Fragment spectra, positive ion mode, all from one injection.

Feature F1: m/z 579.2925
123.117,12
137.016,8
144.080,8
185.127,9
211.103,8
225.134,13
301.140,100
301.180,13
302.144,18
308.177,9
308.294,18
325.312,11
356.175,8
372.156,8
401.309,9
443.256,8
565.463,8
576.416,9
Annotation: Ion formula probably C32H44NaO8+. Confidence 0.55. Retention 7.4 min.
Fragment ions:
  123.117 = C9H15+
  225.134 = C9H21O6+
  301.140 = C16H22NaO4+
  301.180 = C19H25O3+

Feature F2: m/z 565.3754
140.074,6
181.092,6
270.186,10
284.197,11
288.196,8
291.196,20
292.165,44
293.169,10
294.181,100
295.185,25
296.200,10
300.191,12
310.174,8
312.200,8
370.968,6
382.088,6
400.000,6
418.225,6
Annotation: Ion formula probably C36H50N2NaO2+. This ion alone may not settle the call. Confidence 0.82. Retention 6.2 min.
Fragment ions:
  270.186 = C18H24NO+
  284.197 = C17H27NNaO+
  288.196 = C18H26NO2+
  292.165 = C18H23NNaO+
  294.181 = C18H25NNaO+
  300.191 = C17H27NNaO2+

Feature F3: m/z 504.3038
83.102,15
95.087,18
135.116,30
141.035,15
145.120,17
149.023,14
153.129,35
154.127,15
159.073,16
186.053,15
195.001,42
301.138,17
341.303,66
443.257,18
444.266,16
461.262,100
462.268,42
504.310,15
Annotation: Tentatively the lipid LPE 18:0 (C23H48NO7P, [M+Na]+). Confidence 0.52. Retention 7.3 min.
Fragment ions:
  135.116 = C10H15+
  149.023 = C8H5O3+
  153.129 = C10H17O+
  195.001 = C3H9NaO6P+
  341.303 = C21H41O3+
  443.257 = C21H41NaO6P+ (C2H7NO lost)
  461.262 = C21H43NaO7P+ (C2H5N lost)
  504.310 = precursor

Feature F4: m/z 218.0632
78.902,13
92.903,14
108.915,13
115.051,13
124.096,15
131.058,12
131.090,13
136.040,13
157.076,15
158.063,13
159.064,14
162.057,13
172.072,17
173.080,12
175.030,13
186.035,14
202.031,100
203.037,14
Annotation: Ion formula probably C12H12NOS+. This scan alone may not settle the call. Much of the strong signal is not assigned to this ion. Retention 3.8 min.

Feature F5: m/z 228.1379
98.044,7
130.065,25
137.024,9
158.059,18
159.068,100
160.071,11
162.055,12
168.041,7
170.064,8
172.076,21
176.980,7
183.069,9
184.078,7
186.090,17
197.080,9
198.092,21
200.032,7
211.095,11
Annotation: C15H18NO+; most likely C15H17NO as [M+H]+. No structure assigned. Likely class: Quinolines and derivatives. Confidence 0.81. Retention 4.7 min.
Fragment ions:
  130.065 = C9H8N+ (C6H10O lost)
  158.059 = C10H8NO+ (C5H10 lost)
  172.076 = C11H10NO+ (C4H8 lost)
  186.090 = C12H12NO+ (C3H6 lost)
  198.092 = C13H12NO+ (C2H6 lost)
Candidates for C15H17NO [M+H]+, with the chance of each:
  2-[(E)-3-methylpent-2-enyl]-1H-quinolin-4-one, CCC(C)=CCc1cc(=O)c2ccccc2[nH]1 (38%)
  6,7,8,9,10,11-hexahydro-5H-cycloocta[b]quinolin-12-one, O=c1c2c([nH]c3ccccc13)CCCCCC2 (3%)
  other (59%)

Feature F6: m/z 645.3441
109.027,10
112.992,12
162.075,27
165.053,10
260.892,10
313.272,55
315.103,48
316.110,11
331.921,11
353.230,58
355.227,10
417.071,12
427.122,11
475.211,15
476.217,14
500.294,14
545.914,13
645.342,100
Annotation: Ion formula C30H54NaO13+; adduct and structure open. This scan alone may not settle the call. Retention 6.3 min.

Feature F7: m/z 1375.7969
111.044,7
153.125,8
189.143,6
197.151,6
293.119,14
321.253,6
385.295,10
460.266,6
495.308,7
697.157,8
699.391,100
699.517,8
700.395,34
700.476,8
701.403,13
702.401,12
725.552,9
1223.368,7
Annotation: Ion formula C68H120NaO26+; adduct and structure open. This ion alone may not settle the call. Much of the strong signal is not assigned to this ion. Retention 7.3 min.

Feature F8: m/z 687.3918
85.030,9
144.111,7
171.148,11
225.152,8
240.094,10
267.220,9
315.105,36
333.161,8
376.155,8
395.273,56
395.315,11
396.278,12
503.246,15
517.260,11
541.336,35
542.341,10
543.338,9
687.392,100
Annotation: Ion formula probably C33H60NaO13+. Retention 7.2 min.

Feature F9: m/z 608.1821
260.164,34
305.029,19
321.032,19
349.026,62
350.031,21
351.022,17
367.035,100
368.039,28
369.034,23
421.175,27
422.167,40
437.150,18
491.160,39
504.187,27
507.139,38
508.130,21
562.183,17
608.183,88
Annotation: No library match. Formula: undetermined. Retention 6.3 min.

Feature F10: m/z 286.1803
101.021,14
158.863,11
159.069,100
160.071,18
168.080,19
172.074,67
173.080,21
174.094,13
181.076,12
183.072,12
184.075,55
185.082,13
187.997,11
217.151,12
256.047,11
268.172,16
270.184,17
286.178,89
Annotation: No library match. Formula: undetermined. Retention 4.6 min.

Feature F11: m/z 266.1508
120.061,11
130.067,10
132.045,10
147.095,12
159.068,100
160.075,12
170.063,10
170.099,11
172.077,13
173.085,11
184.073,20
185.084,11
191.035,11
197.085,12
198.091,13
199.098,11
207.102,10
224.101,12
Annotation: Ion formula C16H21NNaO+; adduct and structure open. This ion alone may not settle the call. Retention 5.4 min.

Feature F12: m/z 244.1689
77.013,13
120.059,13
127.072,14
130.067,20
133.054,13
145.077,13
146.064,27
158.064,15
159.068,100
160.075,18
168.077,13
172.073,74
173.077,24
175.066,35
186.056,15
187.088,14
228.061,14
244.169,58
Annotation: C16H22NO+; most likely C16H21NO as [M+H]+. No structure assigned. Much of the strong signal is not assigned to this ion. Retention 6.3 min.

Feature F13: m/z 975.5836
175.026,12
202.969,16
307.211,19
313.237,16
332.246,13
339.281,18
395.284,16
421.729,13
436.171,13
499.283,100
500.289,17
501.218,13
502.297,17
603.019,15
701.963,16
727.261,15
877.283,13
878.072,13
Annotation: [2M+Na]+ of C24H44O9; a weak lead is CCCCCCCC(CC(=O)O)OC(=O)CC(CCCCC)OC1OC(C)C(O)C(O)C1O or something close to it. Likely class: Fatty Acyls. This ion alone may not settle the call. Confidence 0.51. Retention 6.7 min.
Fragment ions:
  307.211 = C15H31O6+

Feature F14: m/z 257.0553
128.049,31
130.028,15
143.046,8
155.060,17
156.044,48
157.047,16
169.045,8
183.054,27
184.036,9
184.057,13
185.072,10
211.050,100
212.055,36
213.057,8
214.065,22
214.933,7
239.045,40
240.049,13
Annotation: C13H9N2O4+; most likely C13H8N2O4 as [M+H]+. No structure assigned. Confidence 0.83. Retention 4.9 min.
Fragment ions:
  128.049 = C9H6N+
  155.060 = C10H7N2+
  156.044 = C10H6NO+
  183.054 = C11H7N2O+ (C2H2O3 lost)
  185.072 = C11H9N2O+ (C2O3 lost)
  211.050 = C12H7N2O2+ (CH2O2 lost)
  239.045 = C13H7N2O3+ (H2O lost)
Candidates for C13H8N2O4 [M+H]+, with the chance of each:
  Phenacein, O=C(O)c1cc(O)cc2nc3c(O)cccc3nc12 (14%)
  2-Amino-3-oxophenoxazine-1-carboxylic acid, Nc1c(C(=O)O)c2nc3ccccc3oc-2cc1=O (8%)
  other (78%)

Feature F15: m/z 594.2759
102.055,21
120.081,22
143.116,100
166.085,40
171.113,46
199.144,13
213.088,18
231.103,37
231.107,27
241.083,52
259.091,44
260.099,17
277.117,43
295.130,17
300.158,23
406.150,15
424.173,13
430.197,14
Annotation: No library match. Formula: undetermined. Fragments with one fitting formula: 120.081 C8H10N+, 102.055 C4H8NO2+. Possible markers: 120.081 (phenylalanine immonium). Retention 3.5 min.

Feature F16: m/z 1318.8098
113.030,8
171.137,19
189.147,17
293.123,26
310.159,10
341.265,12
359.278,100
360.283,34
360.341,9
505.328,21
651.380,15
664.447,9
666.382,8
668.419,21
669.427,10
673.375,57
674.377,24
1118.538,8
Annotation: C64H120NO26+; most likely C32H58O13 as [2M+NH4]+. No structure assigned. This ion alone may not settle the call. Confidence 0.73. Retention 7.0 min.
Fragment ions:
  171.137 = C10H19O2+
  293.123 = C12H21O8+
  310.159 = C23H20N+
  359.278 = C20H39O5+
  505.328 = C33H45O4+

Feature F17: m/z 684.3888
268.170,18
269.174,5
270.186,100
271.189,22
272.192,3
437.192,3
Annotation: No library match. Formula candidates: C35H59NO10P+, score 0.09. Retention 6.1 min.

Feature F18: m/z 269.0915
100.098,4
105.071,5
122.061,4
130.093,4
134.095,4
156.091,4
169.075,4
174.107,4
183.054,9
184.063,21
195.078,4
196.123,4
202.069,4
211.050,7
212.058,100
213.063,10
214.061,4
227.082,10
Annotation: C15H13N2O3+; most likely C15H12N2O3 as [M+H]+. No structure assigned. This scan alone may not settle the call. Confidence 0.76. Retention 3.0 min.
Fragment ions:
  105.071 = C8H9+
  183.054 = C11H7N2O+ (C4H6O2 lost)
  211.050 = C12H7N2O2+ (C3H6O lost)
  227.082 = C13H11N2O2+ (C2H2O lost)

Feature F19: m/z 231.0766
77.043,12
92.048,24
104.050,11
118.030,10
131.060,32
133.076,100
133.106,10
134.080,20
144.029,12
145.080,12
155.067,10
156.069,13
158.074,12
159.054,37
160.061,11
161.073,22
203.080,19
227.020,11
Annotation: Ion formula probably C12H11N2O3+. This scan alone may not settle the call. Retention 3.9 min.

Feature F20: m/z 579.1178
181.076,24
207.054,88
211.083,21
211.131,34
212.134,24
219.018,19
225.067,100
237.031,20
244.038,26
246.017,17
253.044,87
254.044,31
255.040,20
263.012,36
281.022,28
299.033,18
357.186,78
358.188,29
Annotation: Ion formula probably C27H23N4O9S+. This scan alone may not settle the call. Confidence 0.73. Retention 4.9 min.
Fragment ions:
  211.083 = C8H11N4O3+

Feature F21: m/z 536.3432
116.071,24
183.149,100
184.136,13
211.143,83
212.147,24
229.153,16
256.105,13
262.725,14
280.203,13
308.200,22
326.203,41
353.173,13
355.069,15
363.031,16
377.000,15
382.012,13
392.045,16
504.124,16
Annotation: Ion formula probably C27H46N5O6+. Confidence 0.58. Retention 3.8 min.
Fragment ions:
  116.071 = C5H10NO2+
  183.149 = C10H19N2O+
  256.105 = C9H14N5O4+
  280.203 = C15H26N3O2+
  326.203 = C11H28N5O6+
  353.173 = C17H25N2O6+
Candidates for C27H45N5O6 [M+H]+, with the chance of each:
  CCC(C)C(NC(=O)C1CCCN1C(=O)C(CC(C)C)NC(=O)C1CCCN1)C(=O)N1CCCC1C(=O)O (29%)
  other (71%)

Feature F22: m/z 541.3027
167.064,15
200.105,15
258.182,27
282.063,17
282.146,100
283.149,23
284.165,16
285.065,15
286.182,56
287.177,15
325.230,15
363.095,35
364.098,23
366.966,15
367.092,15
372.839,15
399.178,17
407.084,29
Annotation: Ion formula probably C32H42N2NaO4+. This ion alone may not settle the call. Confidence 0.68. Retention 5.8 min.
Fragment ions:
  200.105 = C11H15NNaO+
  258.182 = C15H25NNaO+
  282.146 = C16H21NNaO2+
  286.182 = C18H24NO2+
  325.230 = C21H29N2O+

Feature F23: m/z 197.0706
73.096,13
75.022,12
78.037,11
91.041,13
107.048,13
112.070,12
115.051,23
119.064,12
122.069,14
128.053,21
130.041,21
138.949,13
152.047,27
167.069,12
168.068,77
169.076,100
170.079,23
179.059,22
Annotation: C12H9N2O+; most likely C12H8N2O as [M+H]+. No structure assigned. Retention 5.1 min.

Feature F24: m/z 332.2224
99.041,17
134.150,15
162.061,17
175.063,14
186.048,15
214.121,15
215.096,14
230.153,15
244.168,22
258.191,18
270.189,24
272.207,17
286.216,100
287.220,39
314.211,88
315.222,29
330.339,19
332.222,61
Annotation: Ion formula C20H30NO3+; adduct and structure open. Much of the strong signal is not assigned to this ion. Retention 7.1 min.

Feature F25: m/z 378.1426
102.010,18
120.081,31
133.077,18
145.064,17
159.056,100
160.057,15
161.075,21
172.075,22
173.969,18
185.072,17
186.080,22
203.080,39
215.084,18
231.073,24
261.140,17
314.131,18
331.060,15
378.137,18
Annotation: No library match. Formula candidates: C19H19F3N3O2+, score 0.37. Fragments with one fitting formula: 120.081 C8H10N+. Possible markers: 120.081 (phenylalanine immonium). Retention 4.7 min.

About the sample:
Study organism: Homo sapiens
Mass spectrometer: maXis
Preparation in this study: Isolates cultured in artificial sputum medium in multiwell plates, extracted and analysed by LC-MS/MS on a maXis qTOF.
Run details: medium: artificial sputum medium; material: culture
Project: CF Strains ASM Media
